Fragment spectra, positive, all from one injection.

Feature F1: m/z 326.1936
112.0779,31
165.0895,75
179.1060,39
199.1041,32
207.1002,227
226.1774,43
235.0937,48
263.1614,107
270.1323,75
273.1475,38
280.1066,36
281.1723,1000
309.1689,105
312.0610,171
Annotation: Best ion formula, uncertain: C17H28NO5+. (p = 0.66). RT 9.8 min.
Annotated peaks: 281.1723 = C16H25O4+ (loss of CH3NO); 270.1323 = C13H20NO5+ (loss of C4H8); 263.1614 = C16H23O3+ (loss of CH5NO2); 207.1002 = C12H15O3+; 165.0895 = C10H13O2+

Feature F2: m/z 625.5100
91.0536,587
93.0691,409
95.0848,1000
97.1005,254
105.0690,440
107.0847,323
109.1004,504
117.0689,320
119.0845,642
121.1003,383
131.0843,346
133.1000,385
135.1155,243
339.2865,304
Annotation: Best ion formula, uncertain: C39H70NaO4+. This ion alone may not settle the call. (p = 0.75). RT 9.9 min.
Annotated peaks: 339.2865 = C21H39O3+; 135.1155 = C10H15+; 133.1000 = C10H13+; 131.0843 = C10H11+; 121.1003 = C9H13+; 119.0845 = C9H11+; 117.0689 = C9H9+; 109.1004 = C8H13+; 107.0847 = C8H11+; 105.0690 = C8H9+; 97.1005 = C7H13+; 95.0848 = C7H11+; 93.0691 = C7H9+; 91.0536 = C7H7+

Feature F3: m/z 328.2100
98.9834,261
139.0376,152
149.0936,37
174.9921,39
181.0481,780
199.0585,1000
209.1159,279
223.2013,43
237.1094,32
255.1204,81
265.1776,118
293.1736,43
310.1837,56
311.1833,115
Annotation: C17H30NO5+; most likely C17H26O5 as [M+NH4]+. No structure assigned. (p = 0.87). RT 10.1 min.
Annotated peaks: 311.1833 = C17H27O5+ (loss of NH3); 293.1736 = C17H25O4+ (loss of H2O + NH3); 265.1776 = C16H25O3+ (loss of CH5NO2); 255.1204 = C13H19O5+ (loss of C4H11N); 209.1159 = C12H17O3+; 199.0585 = C9H11O5+; 139.0376 = C7H7O3+

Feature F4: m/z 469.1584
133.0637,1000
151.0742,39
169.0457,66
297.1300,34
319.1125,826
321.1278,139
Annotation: Formula candidates: C27H26NaO6+ (88% of fragment height). RT 10.2 min.

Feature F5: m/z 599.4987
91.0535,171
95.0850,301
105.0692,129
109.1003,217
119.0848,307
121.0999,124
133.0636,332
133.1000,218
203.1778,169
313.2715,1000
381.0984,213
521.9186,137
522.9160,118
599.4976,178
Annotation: Best ion formula, uncertain: C39H67O4+. (p = 0.89). RT 10.2 min.
Annotated peaks: 599.4976 = precursor; 313.2715 = C19H37O3+; 203.1778 = C15H23+; 133.1000 = C10H13+; 133.0636 = C9H9O+; 121.0999 = C9H13+; 119.0848 = C9H11+; 109.1003 = C8H13+; 105.0692 = C8H9+; 95.0850 = C7H11+; 91.0535 = C7H7+

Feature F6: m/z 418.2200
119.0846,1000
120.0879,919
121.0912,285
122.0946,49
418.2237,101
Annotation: Fragments with one fitting formula: 119.0846 C9H11+. RT 10.5 min.

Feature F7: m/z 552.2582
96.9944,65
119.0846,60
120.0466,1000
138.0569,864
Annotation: Formula candidates: C28H42NO8S+ (82% of fragment height). Fragments with one fitting formula: 119.0846 C9H11+. RT 10.6 min.

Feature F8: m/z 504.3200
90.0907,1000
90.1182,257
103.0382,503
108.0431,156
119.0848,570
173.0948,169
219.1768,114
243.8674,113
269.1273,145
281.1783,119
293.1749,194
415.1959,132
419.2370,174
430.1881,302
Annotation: Fragments with one fitting formula: 119.0848 C9H11+, 103.0382 C4H7O3+, 90.0907 C4H12NO+. RT 10.7 min.

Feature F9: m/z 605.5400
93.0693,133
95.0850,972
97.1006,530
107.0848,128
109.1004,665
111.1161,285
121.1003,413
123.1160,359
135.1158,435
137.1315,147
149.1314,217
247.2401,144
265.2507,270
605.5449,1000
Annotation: Formula candidates: C34H73N2O6+ (98% of fragment height). Fragments with one fitting formula: 149.1314 C11H17+, 137.1315 C10H17+, 135.1158 C10H15+, 123.1160 C9H15+, 121.1003 C9H13+, 111.1161 C8H15+, 109.1004 C8H13+, 107.0848 C8H11+, 97.1006 C7H13+, 95.0850 C7H11+, 93.0693 C7H9+. RT 10.9 min.

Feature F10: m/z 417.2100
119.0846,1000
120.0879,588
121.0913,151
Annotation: Formula candidates: C21H29N4O5+ (74% of fragment height). Fragments with one fitting formula: 119.0846 C9H11+. RT 11.0 min.

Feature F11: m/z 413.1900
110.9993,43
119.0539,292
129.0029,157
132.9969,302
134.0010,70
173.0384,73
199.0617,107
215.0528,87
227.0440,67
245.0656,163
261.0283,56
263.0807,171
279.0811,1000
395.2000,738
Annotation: Best ion formula, uncertain: C22H30NaO6+. A better scan would help confirm this. Some main peaks are unassigned, so the spectrum may be mixed. RT 11.2 min.

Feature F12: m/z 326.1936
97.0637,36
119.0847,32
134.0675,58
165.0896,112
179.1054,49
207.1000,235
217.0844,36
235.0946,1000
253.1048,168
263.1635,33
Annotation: C17H28NO5+; most likely C17H24O5 as [M+NH4]+. No structure assigned. Some main peaks are unassigned, so the spectrum may be mixed. RT 11.3 min.

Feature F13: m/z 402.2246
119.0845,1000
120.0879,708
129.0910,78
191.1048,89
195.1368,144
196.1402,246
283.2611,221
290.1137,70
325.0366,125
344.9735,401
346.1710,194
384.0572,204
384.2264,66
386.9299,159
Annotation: C23H32NO5+; most likely C23H28O5 as [M+NH4]+. No structure assigned. RT 11.4 min.

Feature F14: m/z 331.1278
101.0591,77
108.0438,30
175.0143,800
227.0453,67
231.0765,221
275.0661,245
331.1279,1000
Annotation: Best ion formula, uncertain: C15H24O6P+. (p = 0.50). RT 11.4 min.
Annotated peaks: 331.1279 = precursor; 275.0661 = C11H16O6P+ (loss of C4H8); 231.0765 = C10H16O4P+; 227.0453 = C10H12O4P+; 175.0143 = C6H8O4P+; 101.0591 = C5H9O2+
Chance of each structure for C15H23O6P [M+H]+: CCCCOP(=O)(OCC1(CO)COC1)Oc1ccccc1 (in silico) 0.15; not listed 0.85

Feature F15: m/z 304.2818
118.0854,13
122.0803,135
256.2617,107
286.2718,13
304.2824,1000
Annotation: Tentatively N,N-bis(2-hydroxyethyl)tridecan-1-amine oxide, CCCCCCCCCCCCC[N+]([O-])(CCO)CCO or a related isomer (C17H37NO3, [M+H]+). Likely class: Organonitrogen compounds. (p = 0.52). RT 13.9 min.
Annotated peaks: 304.2824 = precursor; 286.2718 = C17H36NO2+ (loss of H2O); 256.2617 = C16H34NO+ (loss of CH4O2); 122.0803 = C4H12NO3+; 118.0854 = C5H12NO2+
Chance of each structure for C17H37NO3 [M+H]+: N,N-bis(2-hydroxyethyl)tridecan-1-amine oxide, CCCCCCCCCCCCC[N+]([O-])(CCO)CCO 0.39; not listed 0.61

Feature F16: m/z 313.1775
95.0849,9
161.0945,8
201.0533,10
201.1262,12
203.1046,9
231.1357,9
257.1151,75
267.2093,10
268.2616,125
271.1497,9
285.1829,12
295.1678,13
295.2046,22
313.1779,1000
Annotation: Best ion formula, uncertain: C20H25O3+. RT 19.1 min.

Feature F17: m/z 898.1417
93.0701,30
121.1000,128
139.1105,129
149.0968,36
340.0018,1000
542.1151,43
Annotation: Fragments with one fitting formula: 139.1105 C9H15O+, 121.1000 C9H13+. RT 19.1 min.

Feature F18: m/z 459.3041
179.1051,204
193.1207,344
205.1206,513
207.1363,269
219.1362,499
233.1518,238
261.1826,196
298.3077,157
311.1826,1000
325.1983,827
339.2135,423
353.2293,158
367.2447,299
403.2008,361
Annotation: Formula candidates: C26H44NaO5+ (87% of fragment height). RT 19.2 min.

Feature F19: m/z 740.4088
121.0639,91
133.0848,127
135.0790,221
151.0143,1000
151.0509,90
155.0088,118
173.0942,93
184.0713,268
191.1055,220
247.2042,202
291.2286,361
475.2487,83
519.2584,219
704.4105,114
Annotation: Fragments with one fitting formula: 135.0790 C9H11O+, 133.0848 C6H13O3+, 121.0639 C8H9O+. RT 19.3 min.

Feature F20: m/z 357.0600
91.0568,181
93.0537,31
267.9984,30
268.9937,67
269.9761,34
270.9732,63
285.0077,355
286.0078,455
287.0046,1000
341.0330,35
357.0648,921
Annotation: Likely inorganic or metal-containing ion. A better scan would help confirm this. (p = 0.72). RT 19.7 min.

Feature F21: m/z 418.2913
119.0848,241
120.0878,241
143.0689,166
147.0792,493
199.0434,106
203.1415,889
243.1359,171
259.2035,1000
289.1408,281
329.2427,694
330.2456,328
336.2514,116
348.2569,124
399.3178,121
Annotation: Best ion formula, uncertain: C25H40NO4+. A better scan would help confirm this. (p = 0.87). RT 19.8 min.
Annotated peaks: 336.2514 = C20H34NO3+ (loss of C5H6O); 289.1408 = C17H21O4+; 259.2035 = C18H27O+; 243.1359 = C16H19O2+; 203.1415 = C14H19O+; 147.0792 = C10H11O+; 143.0689 = C7H11O3+; 119.0848 = C9H11+
Chance of each structure for C25H36O4 [M+NH4]+: Lenabasum, CCCCCCC(C)(C)c1cc(O)c2c(c1)OC(C)(C)C1CC=C(C(=O)O)CC21 0.35; not listed 0.65

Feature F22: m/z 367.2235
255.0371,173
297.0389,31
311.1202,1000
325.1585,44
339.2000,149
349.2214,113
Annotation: Best ion formula, uncertain: C24H31O3+. This ion alone may not settle the call. Some main peaks are unassigned, so the spectrum may be mixed. RT 20.0 min.

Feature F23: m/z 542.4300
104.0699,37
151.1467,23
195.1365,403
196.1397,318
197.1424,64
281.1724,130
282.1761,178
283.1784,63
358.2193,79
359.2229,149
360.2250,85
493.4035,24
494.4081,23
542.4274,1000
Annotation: Fragments with one fitting formula: 151.1467 C11H19+, 104.0699 C4H10NO2+. RT 20.0 min.

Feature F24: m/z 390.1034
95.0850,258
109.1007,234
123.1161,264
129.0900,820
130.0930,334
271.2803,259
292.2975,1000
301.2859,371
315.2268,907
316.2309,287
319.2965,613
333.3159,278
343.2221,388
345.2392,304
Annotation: Fragments with one fitting formula: 129.0900 C7H13O2+, 123.1161 C9H15+, 109.1007 C8H13+, 95.0850 C7H11+. RT 20.5 min.

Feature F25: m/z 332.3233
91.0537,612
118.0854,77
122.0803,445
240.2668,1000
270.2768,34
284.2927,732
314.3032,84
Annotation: Fragments with one fitting formula: 122.0803 C4H12NO3+, 118.0854 C5H12NO2+, 91.0537 C7H7+. Possible markers: 91.0537 (benzyl or tropylium). RT 20.6 min.

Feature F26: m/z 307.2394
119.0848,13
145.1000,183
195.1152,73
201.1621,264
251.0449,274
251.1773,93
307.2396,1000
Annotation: Neutral losses: C4H8 to 251.1773. Fragments with one fitting formula: 145.1000 C11H13+. RT 20.6 min.

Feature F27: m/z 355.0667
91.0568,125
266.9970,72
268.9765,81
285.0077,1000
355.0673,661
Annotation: Likely siloxane background ion. (p = 0.95). RT 20.7 min.

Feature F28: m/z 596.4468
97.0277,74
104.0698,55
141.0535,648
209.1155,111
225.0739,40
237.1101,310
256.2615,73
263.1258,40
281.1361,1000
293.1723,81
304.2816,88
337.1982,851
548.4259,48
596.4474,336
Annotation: Fragments with one fitting formula: 141.0535 C7H9O3+, 104.0698 C4H10NO2+, 97.0277 C5H5O2+. RT 20.7 min.

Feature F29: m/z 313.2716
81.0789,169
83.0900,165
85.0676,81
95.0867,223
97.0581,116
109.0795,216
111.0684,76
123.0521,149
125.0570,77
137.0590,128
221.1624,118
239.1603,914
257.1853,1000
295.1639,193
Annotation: Best ion formula, uncertain: C19H37O3+. A better scan would help confirm this. Some main peaks are unassigned, so the spectrum may be mixed. RT 21.8 min.

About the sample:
Organism or sample type: Homo sapiens
Mass spectrometer: LTQ Orbitrap Velos
Preparation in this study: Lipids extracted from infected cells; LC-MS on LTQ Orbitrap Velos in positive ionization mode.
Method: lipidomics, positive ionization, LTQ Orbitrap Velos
Treatment: mock infection
Material: cells
Dose: MOI 5
Strain: 2B4
Time: 36 h post-infection
Data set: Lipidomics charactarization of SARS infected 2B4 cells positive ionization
Keywords: proteomics
